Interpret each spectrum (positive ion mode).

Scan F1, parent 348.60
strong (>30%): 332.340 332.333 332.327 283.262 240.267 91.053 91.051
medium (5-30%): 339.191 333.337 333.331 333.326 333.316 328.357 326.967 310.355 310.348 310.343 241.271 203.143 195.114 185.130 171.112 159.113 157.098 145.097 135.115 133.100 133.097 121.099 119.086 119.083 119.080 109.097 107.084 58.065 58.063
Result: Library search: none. No confident formula. Low-mass fragments fit 58.065 C3H8N+. Eluted at 27.6 min.

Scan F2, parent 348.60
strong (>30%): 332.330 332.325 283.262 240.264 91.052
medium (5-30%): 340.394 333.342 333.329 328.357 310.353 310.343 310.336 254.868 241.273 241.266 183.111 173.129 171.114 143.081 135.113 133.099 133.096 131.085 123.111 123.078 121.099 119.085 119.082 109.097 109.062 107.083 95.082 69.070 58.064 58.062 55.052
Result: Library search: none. No confident formula. Low-mass fragments fit 135.113 C5H15N2O2+, 119.082 C4H11N2O2+, 69.070 C5H9+. Eluted at 27.6 min.

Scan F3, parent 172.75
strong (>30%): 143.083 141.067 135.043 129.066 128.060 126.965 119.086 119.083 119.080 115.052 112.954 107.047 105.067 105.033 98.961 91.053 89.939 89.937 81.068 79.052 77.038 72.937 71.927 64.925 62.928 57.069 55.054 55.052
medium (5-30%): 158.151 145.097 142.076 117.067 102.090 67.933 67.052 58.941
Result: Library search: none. No confident formula. Eluted at 27.6 min.

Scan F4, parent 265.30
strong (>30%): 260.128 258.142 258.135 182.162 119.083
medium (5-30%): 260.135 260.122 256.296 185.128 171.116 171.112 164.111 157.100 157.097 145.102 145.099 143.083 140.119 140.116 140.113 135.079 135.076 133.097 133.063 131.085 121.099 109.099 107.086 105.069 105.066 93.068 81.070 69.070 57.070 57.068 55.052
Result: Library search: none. No confident formula. Low-mass fragments fit 57.070 C4H9+. Eluted at 27.6 min.

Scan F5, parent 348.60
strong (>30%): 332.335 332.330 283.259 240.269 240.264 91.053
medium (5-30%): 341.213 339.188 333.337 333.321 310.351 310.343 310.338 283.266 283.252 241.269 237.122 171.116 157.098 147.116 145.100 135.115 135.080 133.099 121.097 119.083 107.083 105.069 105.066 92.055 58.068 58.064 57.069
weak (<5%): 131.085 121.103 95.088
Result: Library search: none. No confident formula. Low-mass fragments fit 135.080 C9H11O+, 121.097 C4H13N2O2+, 105.066 C3H9N2O2+. Eluted at 27.6 min.

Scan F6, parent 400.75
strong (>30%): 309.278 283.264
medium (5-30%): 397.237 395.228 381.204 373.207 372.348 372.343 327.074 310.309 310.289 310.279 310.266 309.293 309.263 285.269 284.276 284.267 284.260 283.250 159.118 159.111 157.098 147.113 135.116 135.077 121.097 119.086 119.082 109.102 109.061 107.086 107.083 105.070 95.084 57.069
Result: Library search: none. No confident formula. Low-mass fragments fit 147.113 C6H15N2O2+, 121.097 C4H13N2O2+, 119.082 C4H11N2O2+, 109.102 C8H13+, 107.086 C8H11+, 105.070 C8H9+. Eluted at 27.6 min.

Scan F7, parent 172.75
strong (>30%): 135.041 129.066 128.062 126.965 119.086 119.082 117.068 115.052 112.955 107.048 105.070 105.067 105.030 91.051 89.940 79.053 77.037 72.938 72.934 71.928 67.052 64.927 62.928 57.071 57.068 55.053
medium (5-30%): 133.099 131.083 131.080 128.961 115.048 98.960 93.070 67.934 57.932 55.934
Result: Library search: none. No confident formula. Eluted at 27.7 min.

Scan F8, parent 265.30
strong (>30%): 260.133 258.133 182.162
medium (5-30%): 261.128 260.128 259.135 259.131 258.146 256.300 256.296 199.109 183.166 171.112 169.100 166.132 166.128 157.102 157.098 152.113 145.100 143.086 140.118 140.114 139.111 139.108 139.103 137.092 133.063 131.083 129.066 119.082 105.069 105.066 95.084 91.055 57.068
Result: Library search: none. No confident formula. Eluted at 27.7 min.

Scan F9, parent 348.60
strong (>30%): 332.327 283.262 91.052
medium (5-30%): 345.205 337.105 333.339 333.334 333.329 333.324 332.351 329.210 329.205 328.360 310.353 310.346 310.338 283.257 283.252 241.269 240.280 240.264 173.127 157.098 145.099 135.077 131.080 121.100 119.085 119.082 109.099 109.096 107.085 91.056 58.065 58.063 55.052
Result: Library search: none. No confident formula. Low-mass fragments fit 119.082 C4H11N2O2+, 58.065 C3H8N+. Eluted at 27.7 min.

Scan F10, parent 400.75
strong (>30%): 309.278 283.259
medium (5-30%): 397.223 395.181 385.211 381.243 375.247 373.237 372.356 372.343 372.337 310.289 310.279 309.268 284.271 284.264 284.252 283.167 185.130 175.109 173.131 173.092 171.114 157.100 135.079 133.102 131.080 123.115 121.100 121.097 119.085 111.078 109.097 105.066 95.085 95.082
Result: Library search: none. No confident formula. Low-mass fragments fit 173.092 C7H13N2O3+, 121.097 C4H13N2O2+, 105.066 C3H9N2O2+. Eluted at 27.7 min.

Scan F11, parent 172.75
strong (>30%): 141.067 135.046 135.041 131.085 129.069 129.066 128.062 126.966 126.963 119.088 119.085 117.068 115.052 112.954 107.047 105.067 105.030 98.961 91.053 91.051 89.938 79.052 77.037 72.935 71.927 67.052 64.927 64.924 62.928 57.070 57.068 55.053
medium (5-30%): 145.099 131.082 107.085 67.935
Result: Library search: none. No confident formula. Eluted at 27.7 min.

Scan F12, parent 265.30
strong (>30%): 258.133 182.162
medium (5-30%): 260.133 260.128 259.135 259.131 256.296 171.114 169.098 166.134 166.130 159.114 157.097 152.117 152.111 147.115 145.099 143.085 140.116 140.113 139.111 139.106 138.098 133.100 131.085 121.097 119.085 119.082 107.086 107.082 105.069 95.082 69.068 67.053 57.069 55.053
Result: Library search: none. No confident formula. Eluted at 27.7 min.

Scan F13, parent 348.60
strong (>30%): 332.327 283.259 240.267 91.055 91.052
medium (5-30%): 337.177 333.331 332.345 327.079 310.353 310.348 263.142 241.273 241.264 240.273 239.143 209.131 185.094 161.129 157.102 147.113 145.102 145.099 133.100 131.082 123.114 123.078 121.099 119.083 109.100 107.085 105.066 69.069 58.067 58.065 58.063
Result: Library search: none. No confident formula. Low-mass fragments fit 147.113 C6H15N2O2+, 105.066 C3H9N2O2+, 91.055 C7H7+, 58.065 C3H8N+. Often a marker: 91.055 (benzyl or tropylium); isomers are possible. Eluted at 27.7 min.

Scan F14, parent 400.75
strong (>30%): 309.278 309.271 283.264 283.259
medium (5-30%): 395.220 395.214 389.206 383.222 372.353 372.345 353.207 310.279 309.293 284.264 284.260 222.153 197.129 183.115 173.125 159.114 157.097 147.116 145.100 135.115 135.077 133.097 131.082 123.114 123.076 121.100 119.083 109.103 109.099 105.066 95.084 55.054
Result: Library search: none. No confident formula. Low-mass fragments fit 105.066 C3H9N2O2+, 55.054 C4H7+. Eluted at 27.7 min.

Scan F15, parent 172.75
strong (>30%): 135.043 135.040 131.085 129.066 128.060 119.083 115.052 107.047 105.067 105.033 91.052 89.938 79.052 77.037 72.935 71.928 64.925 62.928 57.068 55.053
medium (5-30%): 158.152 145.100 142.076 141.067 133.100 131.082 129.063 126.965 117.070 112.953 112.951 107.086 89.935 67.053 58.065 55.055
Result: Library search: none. No confident formula. Eluted at 27.7 min.

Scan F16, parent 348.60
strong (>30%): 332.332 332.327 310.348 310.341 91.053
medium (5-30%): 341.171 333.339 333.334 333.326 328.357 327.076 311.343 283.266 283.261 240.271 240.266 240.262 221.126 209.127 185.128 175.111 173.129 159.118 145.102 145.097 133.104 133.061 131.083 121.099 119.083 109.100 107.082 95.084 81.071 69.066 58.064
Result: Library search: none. No confident formula. Low-mass fragments fit 107.082 C3H11N2O2+. Eluted at 27.7 min.

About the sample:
Study organism: Water
Method: in-house method, reversed-phase LC-HRMS
Material: drinking water passive sampler extract
